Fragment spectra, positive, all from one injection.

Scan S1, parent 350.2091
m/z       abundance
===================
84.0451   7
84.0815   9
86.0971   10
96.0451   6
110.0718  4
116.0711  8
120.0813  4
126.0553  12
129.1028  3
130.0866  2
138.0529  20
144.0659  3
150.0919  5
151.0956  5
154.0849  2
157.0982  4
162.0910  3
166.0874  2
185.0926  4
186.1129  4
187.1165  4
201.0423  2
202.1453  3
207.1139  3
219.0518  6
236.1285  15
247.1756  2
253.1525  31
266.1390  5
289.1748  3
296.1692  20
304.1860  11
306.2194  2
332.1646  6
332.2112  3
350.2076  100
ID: By mass alone: 166.0874 C9H12NO2+, 150.0919 C9H12NO+, 144.0659 C6H10NO3+, 130.0866 C6H12NO2+, 129.1028 C6H13N2O+, 126.0553 C6H8NO2+, 120.0813 C8H10N+, 116.0711 C5H10NO2+, 96.0451 C5H6NO+, 86.0971 C5H12N+, 84.0815 C5H10N+, 84.0451 C4H6NO+. No formula scored well. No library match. Elutes at 181 s.

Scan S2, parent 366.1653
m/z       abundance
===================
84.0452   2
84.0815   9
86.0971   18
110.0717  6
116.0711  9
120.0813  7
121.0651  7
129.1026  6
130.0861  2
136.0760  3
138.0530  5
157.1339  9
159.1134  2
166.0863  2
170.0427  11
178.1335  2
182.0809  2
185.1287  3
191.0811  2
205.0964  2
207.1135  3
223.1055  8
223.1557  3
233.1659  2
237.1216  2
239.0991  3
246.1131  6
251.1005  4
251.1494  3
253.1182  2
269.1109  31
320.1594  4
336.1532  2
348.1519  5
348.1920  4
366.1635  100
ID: Losses from the precursor: CH2O2 to 320.1594. By mass alone: 159.1134 C7H15N2O2+, 136.0760 C8H10NO+, 129.1026 C6H13N2O+, 121.0651 C8H9O+, 120.0813 C8H10N+, 116.0711 C5H10NO2+, 86.0971 C5H12N+, 84.0815 C5H10N+, 84.0452 C4H6NO+. No formula scored well. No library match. Elutes at 183 s.

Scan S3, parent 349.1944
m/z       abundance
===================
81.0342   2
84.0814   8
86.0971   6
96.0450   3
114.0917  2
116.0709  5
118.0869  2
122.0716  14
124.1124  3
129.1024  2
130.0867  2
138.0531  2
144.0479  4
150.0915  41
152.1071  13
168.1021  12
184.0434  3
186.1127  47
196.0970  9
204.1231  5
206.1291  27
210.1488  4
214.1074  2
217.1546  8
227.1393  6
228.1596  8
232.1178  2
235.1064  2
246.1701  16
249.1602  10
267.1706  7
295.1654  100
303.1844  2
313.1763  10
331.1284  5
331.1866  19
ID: Ion formula probably C15H29N2O7+. Elutes at 184 s.
Peak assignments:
84.0814: C5H10N+
86.0971: C5H12N+
116.0709: C5H10NO2+
150.0915: C9H12NO+
152.1071: C9H14NO+
168.1021: C9H14NO2+
186.1127: C9H16NO3+
204.1231: C9H18NO4+
217.1546: C10H21N2O3+
227.1393: C11H19N2O3+
228.1596: C12H22NO3+
246.1701: C12H24NO4+
249.1602: C14H21N2O2+
267.1706: C14H23N2O3+ (CH6O4 lost)
295.1654: C15H23N2O4+ (3 H2O lost)
313.1763: C15H25N2O5+ (2 H2O lost)
331.1866: C15H27N2O6+ (H2O lost)

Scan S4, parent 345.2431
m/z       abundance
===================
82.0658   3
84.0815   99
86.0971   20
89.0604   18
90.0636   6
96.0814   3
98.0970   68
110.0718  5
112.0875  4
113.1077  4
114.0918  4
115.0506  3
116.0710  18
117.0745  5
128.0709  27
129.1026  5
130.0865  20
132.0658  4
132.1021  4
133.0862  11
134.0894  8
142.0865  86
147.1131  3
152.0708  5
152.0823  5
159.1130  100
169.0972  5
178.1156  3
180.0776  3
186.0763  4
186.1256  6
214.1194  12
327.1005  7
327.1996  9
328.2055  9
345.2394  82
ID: By mass alone: 129.1026 C6H13N2O+, 116.0710 C5H10NO2+, 98.0970 C6H12N+, 89.0604 C4H9O2+, 86.0971 C5H12N+, 84.0815 C5H10N+. No formula scored well. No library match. Elutes at 185 s.

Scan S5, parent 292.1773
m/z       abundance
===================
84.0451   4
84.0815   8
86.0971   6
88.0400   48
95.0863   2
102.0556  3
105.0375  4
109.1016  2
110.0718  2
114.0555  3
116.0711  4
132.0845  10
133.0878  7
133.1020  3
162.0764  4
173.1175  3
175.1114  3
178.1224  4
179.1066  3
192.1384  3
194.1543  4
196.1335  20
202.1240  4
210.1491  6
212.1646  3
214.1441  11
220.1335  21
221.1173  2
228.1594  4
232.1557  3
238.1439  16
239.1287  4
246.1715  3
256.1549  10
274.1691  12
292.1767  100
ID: Likely formula C13H26N2O3S ([M+H]+, ion C13H27N2O3S+). Class: Carboxylic acids and derivatives. The selected precursor is its M+1 isotope peak. Elutes at 186 s.

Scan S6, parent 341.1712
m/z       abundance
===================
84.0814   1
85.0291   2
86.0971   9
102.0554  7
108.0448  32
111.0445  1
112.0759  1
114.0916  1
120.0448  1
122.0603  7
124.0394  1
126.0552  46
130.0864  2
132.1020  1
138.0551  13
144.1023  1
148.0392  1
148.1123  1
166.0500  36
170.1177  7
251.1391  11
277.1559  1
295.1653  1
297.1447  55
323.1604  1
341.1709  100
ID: Likely metal adduct ion. Elutes at 186 s.

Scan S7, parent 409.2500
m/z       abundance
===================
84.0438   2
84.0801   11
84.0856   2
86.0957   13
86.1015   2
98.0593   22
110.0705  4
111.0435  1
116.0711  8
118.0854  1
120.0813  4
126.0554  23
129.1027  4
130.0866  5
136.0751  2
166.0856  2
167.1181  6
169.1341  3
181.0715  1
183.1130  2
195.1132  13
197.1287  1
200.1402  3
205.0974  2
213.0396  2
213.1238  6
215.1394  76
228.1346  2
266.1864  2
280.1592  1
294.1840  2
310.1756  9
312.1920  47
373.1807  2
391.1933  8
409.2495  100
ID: By mass alone: 129.1027 C6H13N2O+, 126.0554 C6H8NO2+, 120.0813 C8H10N+, 116.0711 C5H10NO2+, 86.0957 C5H12N+, 84.0801 C5H10N+. No formula scored well. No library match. Elutes at 187 s.

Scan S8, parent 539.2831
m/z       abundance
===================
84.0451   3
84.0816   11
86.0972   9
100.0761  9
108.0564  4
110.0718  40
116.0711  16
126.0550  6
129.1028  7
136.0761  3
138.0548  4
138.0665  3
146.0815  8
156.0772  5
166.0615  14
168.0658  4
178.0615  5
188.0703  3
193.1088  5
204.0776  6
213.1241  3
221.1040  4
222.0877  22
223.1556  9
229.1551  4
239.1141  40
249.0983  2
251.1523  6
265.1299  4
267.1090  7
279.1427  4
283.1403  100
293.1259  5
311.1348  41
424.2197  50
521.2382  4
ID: Ion formula probably C24H39N6O8+. Elutes at 187 s.
Peak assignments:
84.0816: C5H10N+
86.0972: C5H12N+
100.0761: C5H10NO+
110.0718: C5H8N3+
116.0711: C5H10NO2+
126.0550: C6H8NO2+
129.1028: C6H13N2O+
146.0815: C6H12NO3+
156.0772: C6H10N3O2+
166.0615: C7H8N3O2+
178.0615: C8H8N3O2+
193.1088: C9H13N4O+
204.0776: C10H10N3O2+
222.0877: C10H12N3O3+
229.1551: C11H21N2O3+
293.1259: C13H17N4O4+
311.1348: C13H19N4O5+
424.2197: C19H30N5O6+

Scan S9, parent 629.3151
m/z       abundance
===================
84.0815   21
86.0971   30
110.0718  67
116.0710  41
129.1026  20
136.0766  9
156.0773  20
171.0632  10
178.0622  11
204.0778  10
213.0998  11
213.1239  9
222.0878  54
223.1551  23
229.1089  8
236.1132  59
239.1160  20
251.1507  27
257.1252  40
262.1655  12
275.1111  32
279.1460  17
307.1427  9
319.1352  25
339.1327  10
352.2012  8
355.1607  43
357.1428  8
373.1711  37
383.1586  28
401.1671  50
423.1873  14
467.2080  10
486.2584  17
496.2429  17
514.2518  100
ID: By mass alone: 136.0766 C8H10NO+, 129.1026 C6H13N2O+, 116.0710 C5H10NO2+, 86.0971 C5H12N+, 84.0815 C5H10N+. Ranked ion formulas (unconfirmed): C27H45N6O11+ (100% of fragment height). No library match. Elutes at 187 s.

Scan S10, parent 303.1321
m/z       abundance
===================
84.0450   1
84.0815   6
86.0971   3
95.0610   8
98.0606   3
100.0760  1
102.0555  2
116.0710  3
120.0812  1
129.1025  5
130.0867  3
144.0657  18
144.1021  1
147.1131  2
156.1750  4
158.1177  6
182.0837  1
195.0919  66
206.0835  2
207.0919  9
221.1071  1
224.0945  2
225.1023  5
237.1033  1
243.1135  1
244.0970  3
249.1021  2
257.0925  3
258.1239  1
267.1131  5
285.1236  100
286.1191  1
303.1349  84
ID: By mass alone: 144.0657 C6H10NO3+, 95.0610 C5H7N2+, 84.0815 C5H10N+. No formula scored well. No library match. Elutes at 188 s.

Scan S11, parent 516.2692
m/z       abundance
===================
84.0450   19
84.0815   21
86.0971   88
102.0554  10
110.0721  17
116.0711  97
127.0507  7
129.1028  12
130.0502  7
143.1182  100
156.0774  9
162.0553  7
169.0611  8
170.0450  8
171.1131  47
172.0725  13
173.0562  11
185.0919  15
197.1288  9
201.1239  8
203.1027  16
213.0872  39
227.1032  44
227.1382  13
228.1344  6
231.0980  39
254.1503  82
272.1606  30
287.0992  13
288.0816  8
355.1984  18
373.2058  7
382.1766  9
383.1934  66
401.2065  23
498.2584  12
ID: Losses from the precursor: H2O to 498.2584. By mass alone: 173.0562 C6H9N2O4+, 169.0611 C7H9N2O3+, 130.0502 C5H8NO3+, 129.1028 C6H13N2O+, 127.0507 C5H7N2O2+, 116.0711 C5H10NO2+, 102.0554 C4H8NO2+, 86.0971 C5H12N+, 84.0815 C5H10N+, 84.0450 C4H6NO+. Ranked ion formulas (unconfirmed): C27H38N3O7+ (97% of fragment height). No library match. Elutes at 188 s.

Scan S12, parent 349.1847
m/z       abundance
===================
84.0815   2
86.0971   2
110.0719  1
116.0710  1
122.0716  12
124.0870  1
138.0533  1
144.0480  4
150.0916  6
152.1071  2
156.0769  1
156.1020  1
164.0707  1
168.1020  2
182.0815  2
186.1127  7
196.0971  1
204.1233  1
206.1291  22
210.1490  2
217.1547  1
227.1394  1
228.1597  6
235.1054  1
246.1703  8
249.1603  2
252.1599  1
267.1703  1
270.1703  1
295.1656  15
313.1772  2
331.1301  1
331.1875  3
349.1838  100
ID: Ion formula probably C14H30NaO8+. Another ion of the same compound would help confirm this. Elutes at 188 s.

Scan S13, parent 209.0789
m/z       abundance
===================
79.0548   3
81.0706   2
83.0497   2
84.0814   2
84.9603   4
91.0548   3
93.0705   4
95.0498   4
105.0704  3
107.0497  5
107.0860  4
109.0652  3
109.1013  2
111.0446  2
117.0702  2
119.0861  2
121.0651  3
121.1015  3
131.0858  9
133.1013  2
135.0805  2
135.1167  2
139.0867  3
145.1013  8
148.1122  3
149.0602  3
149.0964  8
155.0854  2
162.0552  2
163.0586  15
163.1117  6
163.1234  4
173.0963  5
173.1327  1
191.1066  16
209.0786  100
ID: By mass alone: 111.0446 C6H7O2+, 109.1013 C8H13+, 109.0652 C7H9O+, 107.0860 C8H11+, 95.0498 C6H7O+, 93.0705 C7H9+, 83.0497 C5H7O+, 81.0706 C6H9+, 79.0548 C6H7+. No formula scored well. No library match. Elutes at 189 s.

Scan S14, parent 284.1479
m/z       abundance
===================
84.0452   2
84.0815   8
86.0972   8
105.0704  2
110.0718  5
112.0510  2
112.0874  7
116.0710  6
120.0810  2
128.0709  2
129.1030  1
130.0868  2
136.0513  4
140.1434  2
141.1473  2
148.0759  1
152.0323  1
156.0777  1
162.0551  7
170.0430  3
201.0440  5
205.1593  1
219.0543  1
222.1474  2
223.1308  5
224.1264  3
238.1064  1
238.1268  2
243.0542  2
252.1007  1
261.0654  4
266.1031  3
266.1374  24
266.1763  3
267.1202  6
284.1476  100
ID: Ion formula probably C12H23NNaO5+. Another ion of the same compound would help confirm this. Elutes at 189 s.
Peak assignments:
84.0452: C4H6NO+
84.0815: C5H10N+
86.0972: C5H12N+
105.0704: C8H9+
116.0710: C5H10NO2+
120.0810: C8H10N+
128.0709: C6H10NO2+
130.0868: C6H12NO2+
136.0513: C8H8O2+•
140.1434: C9H18N+
148.0759: C9H10NO+
152.0323: C5H7NNaO3+
170.0430: C5H9NNaO4+
222.1474: C11H21NNaO2+ (CH2O3 lost)
223.1308: C11H20NaO3+ (CH3NO2 lost)
224.1264: C10H19NNaO3+ (C2H4O2 lost)
238.1064: C10H17NNaO4+ (C2H6O lost)
266.1374: C12H21NNaO4+ (H2O lost)
267.1202: C12H20NaO5+ (NH3 lost)
284.1476: C12H23NNaO5+ (precursor)

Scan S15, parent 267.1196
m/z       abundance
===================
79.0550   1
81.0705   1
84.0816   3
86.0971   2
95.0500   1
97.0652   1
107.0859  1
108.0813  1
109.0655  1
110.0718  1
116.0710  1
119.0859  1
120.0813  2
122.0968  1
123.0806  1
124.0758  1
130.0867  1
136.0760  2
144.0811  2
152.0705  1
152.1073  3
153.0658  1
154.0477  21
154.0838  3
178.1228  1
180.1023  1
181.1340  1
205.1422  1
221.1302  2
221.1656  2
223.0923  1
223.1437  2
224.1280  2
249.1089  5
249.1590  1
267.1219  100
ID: Losses from the precursor: H2O to 249.1089. By mass alone: 130.0867 C6H12NO2+. No formula scored well. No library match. Elutes at 191 s.

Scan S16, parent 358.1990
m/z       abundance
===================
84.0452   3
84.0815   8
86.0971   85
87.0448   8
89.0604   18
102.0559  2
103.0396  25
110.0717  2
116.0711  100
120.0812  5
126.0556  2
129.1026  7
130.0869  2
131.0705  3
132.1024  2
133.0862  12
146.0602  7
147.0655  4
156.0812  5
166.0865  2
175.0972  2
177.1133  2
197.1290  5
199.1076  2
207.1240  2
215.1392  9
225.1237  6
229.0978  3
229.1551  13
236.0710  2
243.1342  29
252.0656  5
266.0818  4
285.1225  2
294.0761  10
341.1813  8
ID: Likely formula C16H27N3O6 ([M+H]+, ion C16H28N3O6+). Elutes at 192 s.
Peak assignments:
84.0815: C5H10N+
86.0971: C5H12N+
87.0448: C4H7O2+
89.0604: C4H9O2+
103.0396: C4H7O3+
116.0711: C5H10NO2+
120.0812: C8H10N+
129.1026: C6H13N2O+
133.0862: C6H13O3+
146.0602: C9H8NO+
147.0655: C6H11O4+
156.0812: C11H10N+
197.1290: C10H17N2O2+
215.1392: C10H19N2O3+
225.1237: C11H17N2O3+
229.1551: C11H21N2O3+
243.1342: C11H19N2O4+

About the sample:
Species: Mus musculus
MS platform: Q Exactive
Preparation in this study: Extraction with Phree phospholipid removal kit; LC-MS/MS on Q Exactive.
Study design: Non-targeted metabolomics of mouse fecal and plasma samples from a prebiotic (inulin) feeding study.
Extract: Phree phospholipid removal kit
Treatment: inulin prebiotic
Material: feces
Study: Plasma and Fecal Samples
